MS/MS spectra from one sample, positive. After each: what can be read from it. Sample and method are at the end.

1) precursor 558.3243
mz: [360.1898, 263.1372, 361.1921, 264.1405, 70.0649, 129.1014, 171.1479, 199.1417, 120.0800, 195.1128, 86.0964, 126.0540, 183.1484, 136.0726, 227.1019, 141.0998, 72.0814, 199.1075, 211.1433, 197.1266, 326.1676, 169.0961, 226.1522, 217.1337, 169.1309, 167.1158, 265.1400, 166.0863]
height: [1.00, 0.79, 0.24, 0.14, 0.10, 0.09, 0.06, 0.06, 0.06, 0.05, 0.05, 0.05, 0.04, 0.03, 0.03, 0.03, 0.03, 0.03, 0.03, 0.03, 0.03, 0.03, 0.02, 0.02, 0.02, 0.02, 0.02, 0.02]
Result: [M+H]+ of C29H43N5O6; probably CC(C)C(N)C(=O)NC(C(=O)N1CCCC1C(=O)N1CCCC1C(=O)NC(Cc1ccccc1)C(=O)O)C(C)C or a near isomer. Likely class: Polypeptides. tR 217 s.
Possible structures for C29H43N5O6 [M+H]+ (probability): CC(C)C(N)C(=O)NC(C(=O)N1CCCC1C(=O)N1CCCC1C(=O)NC(Cc1ccccc1)C(=O)O)C(C)C, p=0.77; none of these, p=0.23
Peak formulas, by exact mass: 70.0649 C4H8N+; 86.0964 C5H12N+; 120.0800 C8H10N+; 126.0540 C6H8NO2+; 129.1014 C6H13N2O+; 171.1479 C9H19N2O+; 195.1128 C10H15N2O2+; 199.1417 C10H19N2O2+; 263.1372 C14H19N2O3+

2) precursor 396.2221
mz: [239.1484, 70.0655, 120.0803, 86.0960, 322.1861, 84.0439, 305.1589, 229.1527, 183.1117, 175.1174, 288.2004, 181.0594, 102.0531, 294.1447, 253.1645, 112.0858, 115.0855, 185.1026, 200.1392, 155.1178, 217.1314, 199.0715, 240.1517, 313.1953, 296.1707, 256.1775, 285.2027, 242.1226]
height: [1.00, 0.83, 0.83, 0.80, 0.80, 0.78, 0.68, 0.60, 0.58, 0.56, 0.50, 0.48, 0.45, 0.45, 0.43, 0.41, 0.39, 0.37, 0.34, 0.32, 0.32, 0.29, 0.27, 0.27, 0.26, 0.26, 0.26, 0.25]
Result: Neutral losses: C3H9NO2 to 305.1589. By mass alone: 115.0855 C5H11N2O+, 102.0531 C4H8NO2+, 86.0960 C5H12N+, 70.0655 C4H8N+. Commonly read as 86.0960 (leucine or isoleucine immonium), 70.0655 (proline immonium), though other structures fit. tR 217 s.

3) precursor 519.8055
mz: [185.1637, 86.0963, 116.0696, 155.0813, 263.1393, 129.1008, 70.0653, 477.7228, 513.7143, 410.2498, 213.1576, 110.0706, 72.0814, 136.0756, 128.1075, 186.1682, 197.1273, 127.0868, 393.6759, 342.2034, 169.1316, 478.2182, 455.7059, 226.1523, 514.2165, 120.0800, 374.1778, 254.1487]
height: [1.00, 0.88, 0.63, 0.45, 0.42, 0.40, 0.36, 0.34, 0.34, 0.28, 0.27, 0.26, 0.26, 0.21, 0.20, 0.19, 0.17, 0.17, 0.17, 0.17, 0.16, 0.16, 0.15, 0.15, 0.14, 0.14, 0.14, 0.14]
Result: By mass alone: 116.0696 C5H10NO2+, 86.0963 C5H12N+, 72.0814 C4H10N+, 70.0653 C4H8N+. Commonly read as 86.0963 (leucine or isoleucine immonium), 70.0653 (proline immonium), though other structures fit. tR 217 s.

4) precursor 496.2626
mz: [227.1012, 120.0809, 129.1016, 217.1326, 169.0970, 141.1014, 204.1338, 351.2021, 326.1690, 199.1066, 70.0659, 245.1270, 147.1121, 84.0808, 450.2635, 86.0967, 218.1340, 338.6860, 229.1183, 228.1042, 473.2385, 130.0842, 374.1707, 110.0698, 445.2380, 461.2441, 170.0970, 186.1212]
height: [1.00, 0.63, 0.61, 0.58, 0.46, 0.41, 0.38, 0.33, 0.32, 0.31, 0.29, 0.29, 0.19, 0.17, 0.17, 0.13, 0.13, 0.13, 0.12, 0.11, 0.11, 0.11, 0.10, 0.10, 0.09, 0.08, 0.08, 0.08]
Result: By mass alone: 86.0967 C5H12N+, 84.0808 C5H10N+, 70.0659 C4H8N+. Commonly read as 84.0808 (lysine or pipecolate immonium), 70.0659 (proline immonium), though other structures fit. tR 218 s.

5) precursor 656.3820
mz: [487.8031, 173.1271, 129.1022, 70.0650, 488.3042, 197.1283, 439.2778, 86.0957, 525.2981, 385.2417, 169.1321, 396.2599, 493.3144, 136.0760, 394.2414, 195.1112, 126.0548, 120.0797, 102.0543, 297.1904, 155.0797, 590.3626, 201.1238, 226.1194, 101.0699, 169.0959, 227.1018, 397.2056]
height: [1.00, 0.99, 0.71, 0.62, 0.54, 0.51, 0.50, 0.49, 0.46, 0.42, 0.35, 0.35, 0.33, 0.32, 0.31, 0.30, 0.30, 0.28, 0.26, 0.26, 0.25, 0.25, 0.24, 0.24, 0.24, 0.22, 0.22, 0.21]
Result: By mass alone: 102.0543 C4H8NO2+, 101.0699 C4H9N2O+, 86.0957 C5H12N+, 70.0650 C4H8N+. Commonly read as 86.0957 (leucine or isoleucine immonium), 70.0650 (proline immonium), though other structures fit. tR 218 s.

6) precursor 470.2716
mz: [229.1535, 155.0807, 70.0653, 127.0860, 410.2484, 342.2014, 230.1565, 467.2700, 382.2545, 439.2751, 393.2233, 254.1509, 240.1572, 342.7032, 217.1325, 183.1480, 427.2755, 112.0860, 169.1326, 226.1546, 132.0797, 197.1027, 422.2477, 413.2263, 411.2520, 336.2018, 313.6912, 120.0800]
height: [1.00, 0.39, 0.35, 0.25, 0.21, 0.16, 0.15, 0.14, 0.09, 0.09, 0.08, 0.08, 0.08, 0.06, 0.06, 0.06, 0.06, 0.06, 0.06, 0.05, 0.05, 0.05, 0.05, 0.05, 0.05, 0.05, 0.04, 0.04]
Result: Neutral losses: C2H4O2 to 410.2484. By mass alone: 70.0653 C4H8N+. Commonly read as 70.0653 (proline immonium), though other structures fit. tR 219 s.

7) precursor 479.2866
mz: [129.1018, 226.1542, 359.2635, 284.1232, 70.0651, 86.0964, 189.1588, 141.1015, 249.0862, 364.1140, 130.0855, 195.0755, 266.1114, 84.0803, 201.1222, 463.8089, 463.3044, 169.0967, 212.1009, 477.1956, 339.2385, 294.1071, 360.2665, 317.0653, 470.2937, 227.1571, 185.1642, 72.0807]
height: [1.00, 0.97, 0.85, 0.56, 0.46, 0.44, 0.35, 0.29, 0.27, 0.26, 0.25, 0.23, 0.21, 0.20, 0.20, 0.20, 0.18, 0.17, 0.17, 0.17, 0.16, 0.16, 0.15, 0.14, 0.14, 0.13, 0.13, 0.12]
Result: By mass alone: 86.0964 C5H12N+, 84.0803 C5H10N+, 72.0807 C4H10N+, 70.0651 C4H8N+. Commonly read as 86.0964 (leucine or isoleucine immonium), 84.0803 (lysine or pipecolate immonium), 70.0651 (proline immonium), though other structures fit. Tentative formulas, best first: C29H39N2O4+ 0.11. tR 219 s.

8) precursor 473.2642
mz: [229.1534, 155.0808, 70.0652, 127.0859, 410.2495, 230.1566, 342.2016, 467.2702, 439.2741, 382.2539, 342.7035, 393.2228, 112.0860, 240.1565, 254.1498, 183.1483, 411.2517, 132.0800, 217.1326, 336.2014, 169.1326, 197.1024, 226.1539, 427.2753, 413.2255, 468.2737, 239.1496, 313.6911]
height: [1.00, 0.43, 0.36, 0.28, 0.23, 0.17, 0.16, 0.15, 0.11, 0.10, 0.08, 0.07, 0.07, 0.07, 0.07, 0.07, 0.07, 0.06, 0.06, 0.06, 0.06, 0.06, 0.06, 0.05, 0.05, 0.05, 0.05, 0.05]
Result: Neutral losses: H2S to 439.2741. By mass alone: 70.0652 C4H8N+. Commonly read as 70.0652 (proline immonium), though other structures fit. tR 219 s.

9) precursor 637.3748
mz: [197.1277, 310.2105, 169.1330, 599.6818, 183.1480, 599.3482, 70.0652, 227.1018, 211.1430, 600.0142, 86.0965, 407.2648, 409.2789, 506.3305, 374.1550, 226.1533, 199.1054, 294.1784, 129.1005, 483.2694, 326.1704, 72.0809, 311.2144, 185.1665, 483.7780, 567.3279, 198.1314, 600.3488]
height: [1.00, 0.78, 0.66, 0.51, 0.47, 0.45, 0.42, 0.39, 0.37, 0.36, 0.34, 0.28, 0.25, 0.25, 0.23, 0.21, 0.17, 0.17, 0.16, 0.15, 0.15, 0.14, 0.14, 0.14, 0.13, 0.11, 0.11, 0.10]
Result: By mass alone: 86.0965 C5H12N+, 72.0809 C4H10N+, 70.0652 C4H8N+. Commonly read as 86.0965 (leucine or isoleucine immonium), 70.0652 (proline immonium), though other structures fit. tR 221 s.

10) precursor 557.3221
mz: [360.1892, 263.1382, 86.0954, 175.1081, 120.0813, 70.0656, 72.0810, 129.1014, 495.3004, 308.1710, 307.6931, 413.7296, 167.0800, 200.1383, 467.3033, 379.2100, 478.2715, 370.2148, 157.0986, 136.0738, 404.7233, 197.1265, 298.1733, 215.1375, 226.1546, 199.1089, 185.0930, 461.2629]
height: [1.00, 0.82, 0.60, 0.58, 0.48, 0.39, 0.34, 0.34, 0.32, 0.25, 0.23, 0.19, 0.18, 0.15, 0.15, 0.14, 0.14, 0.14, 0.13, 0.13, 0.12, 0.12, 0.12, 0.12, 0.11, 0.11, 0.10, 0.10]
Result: By mass alone: 86.0954 C5H12N+, 72.0810 C4H10N+, 70.0656 C4H8N+. Commonly read as 86.0954 (leucine or isoleucine immonium), 70.0656 (proline immonium), though other structures fit. tR 221 s.

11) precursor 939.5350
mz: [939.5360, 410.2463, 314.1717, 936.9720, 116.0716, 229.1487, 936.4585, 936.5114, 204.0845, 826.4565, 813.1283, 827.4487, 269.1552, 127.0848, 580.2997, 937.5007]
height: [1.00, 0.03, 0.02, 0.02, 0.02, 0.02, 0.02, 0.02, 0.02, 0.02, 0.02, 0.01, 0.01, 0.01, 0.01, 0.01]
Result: Ion formula probably C40H84NaO22+. Another ion of the same compound would help confirm this. tR 221 s.

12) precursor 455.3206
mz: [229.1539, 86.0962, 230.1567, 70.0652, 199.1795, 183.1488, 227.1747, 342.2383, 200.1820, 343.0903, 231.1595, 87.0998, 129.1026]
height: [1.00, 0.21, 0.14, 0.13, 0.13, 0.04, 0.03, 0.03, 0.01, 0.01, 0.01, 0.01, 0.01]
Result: The ion is C23H43N4O5+. Likely class: Polypeptides. A better scan would help confirm this. tR 222 s.
Peak formulas, by exact mass: 70.0652 C4H8N+; 86.0962 C5H12N+; 183.1488 C10H19N2O+; 199.1795 C11H23N2O+; 229.1539 C11H21N2O3+

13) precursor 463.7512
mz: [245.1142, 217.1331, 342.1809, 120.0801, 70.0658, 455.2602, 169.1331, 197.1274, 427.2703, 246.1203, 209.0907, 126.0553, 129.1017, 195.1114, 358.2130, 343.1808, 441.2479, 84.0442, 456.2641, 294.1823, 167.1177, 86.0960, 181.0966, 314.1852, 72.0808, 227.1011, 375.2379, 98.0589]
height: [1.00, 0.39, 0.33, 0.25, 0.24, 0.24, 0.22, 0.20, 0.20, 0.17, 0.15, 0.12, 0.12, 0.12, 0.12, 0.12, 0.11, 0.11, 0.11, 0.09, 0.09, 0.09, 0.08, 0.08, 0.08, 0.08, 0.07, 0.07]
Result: By mass alone: 86.0960 C5H12N+, 72.0808 C4H10N+, 70.0658 C4H8N+. Commonly read as 70.0658 (proline immonium), though other structures fit. tR 222 s.

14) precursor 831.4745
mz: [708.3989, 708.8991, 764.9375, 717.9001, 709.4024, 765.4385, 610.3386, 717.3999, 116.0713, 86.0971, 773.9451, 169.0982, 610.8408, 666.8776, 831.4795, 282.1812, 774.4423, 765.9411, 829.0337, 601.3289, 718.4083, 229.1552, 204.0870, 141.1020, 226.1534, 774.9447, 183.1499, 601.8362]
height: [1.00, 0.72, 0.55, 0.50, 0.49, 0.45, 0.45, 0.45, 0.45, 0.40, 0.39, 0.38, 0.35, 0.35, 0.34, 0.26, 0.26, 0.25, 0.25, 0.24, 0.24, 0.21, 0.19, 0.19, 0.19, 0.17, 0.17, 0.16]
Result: By mass alone: 116.0713 C5H10NO2+, 86.0971 C5H12N+. Commonly read as 86.0971 (leucine or isoleucine immonium), though other structures fit. tR 224 s.

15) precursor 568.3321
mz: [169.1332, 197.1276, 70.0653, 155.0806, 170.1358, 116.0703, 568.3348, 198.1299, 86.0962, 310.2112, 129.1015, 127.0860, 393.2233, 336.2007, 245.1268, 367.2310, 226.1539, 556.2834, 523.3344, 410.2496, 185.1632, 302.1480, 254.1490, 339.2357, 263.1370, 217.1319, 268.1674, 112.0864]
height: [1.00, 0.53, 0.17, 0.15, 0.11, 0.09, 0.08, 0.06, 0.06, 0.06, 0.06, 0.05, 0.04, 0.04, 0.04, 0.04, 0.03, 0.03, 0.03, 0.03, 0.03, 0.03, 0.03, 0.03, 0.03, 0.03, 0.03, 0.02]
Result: By mass alone: 116.0703 C5H10NO2+, 86.0962 C5H12N+, 70.0653 C4H8N+. Commonly read as 70.0653 (proline immonium), though other structures fit. tR 225 s.

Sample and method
Source given for the study: food metagenome
Instrument: maXis
Preparation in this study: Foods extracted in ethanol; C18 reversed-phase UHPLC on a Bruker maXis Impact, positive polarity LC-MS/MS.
This injection: dose: 1x dilution; extract: ethanol; method: C18 RP-UHPLC, positive mode, maXis Impact; material: food
Title: FOOD Project - Plate 1
